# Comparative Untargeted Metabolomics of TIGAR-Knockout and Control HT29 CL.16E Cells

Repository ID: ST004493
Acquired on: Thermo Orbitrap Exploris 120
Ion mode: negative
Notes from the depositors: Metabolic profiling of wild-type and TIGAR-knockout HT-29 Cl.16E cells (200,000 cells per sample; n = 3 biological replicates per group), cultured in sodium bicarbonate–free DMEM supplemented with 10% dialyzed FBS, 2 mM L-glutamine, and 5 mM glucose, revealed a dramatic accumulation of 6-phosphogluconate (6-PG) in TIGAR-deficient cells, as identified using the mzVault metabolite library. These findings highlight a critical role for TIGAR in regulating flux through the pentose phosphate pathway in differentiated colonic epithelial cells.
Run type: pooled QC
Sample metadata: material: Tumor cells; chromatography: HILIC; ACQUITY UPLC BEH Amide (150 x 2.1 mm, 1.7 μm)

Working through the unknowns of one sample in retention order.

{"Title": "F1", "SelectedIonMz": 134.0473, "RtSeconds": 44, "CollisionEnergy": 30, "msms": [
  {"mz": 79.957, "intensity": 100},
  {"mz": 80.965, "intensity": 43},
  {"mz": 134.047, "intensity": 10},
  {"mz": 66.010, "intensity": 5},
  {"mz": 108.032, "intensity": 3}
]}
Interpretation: Composition C5H4N5-; not identified further. A better scan would help confirm this. Much of the strong signal is not assigned to this ion. The spectrum may be mixed.

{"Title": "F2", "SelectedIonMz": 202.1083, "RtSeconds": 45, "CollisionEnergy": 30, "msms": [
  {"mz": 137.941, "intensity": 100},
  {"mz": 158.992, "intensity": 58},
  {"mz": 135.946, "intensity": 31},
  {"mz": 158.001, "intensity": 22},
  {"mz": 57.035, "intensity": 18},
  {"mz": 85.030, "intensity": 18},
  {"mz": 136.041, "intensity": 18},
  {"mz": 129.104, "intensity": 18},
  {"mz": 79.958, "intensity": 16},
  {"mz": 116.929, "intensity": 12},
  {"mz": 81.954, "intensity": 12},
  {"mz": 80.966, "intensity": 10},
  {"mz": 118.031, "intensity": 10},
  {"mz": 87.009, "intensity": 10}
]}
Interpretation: Best ion formula, uncertain: C9H16NO4-. A better scan would help confirm this.

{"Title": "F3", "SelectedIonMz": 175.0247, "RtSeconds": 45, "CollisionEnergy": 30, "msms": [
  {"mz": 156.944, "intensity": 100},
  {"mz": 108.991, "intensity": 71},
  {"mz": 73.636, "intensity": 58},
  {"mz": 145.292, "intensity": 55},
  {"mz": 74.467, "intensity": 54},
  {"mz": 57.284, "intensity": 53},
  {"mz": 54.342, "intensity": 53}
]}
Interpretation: Best ion formula, uncertain: C6H7O6-. A better scan would help confirm this. Much of the strong signal is not assigned to this ion.
